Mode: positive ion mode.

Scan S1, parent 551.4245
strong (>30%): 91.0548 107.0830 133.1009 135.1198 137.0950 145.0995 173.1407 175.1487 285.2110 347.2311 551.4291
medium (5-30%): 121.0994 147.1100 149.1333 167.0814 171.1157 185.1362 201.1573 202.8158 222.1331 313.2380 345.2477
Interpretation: Low-mass fragments fit 149.1333 C11H17+, 133.1009 C10H13+, 91.0548 C7H7+. Often a marker: 91.0548 (benzyl or tropylium); isomers are possible. Elutes at 498 s.

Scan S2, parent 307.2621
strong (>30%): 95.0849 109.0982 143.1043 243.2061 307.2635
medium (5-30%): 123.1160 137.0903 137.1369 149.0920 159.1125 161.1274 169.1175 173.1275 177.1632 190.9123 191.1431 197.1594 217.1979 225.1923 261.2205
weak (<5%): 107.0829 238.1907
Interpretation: A weak lead: FA 18:3 ethyl ester, C20H34O2, [M+H]+. Some main peaks are unassigned, so the spectrum may be mixed. Elutes at 483 s.

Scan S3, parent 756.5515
strong (>30%): 184.0719 [C5H15NO4P+] 756.5503 [C42H79NO8P+ (precursor)]
weak (<5%): 324.1474
Interpretation: Best ion formula, uncertain: C42H79NO8P+. A better scan would help confirm this. Elutes at 526 s.

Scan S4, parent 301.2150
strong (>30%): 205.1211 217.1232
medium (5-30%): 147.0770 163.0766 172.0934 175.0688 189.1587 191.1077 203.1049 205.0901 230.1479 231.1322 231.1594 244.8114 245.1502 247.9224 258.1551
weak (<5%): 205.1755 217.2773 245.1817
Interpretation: Losses from the precursor: C4H8 to 245.1502. Candidate ion formulas, none certain: C20H29O2+ (34% of fragment height). Elutes at 451 s.

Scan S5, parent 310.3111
strong (>30%): 310.3099 [C20H40NO+ (precursor)]
medium (5-30%): 121.1000 [C9H13+] 275.2708 [C20H35+ loss of H2O + NH3] 293.2847 [C20H37O+ loss of NH3]
weak (<5%): 93.0712 95.0839 [C7H11+] 97.1022 [C7H13+] 109.1007 [C8H13+] 113.0962 [C7H13O+] 114.0911 [C6H12NO+] 128.1049 142.1256 142.1622 173.0051 177.1632 179.1766 203.1279 212.2522 226.2136 234.2317 254.2460 [C16H32NO+ loss of C4H8] 268.2697
Interpretation: Best ion formula, uncertain: C20H40NO+. Elutes at 467 s.

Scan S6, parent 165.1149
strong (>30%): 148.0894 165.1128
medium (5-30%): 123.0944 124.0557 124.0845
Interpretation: Best ion formula, uncertain: C8H13N4+. A better scan would help confirm this. Elutes at 585 s.

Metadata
Organism or sample type: Rosmarinus officinalis
Acquired on: Maxis II qTOF
Sample: method: Maxis II qTOF; material: leaf; setting: plant zone 2
Project: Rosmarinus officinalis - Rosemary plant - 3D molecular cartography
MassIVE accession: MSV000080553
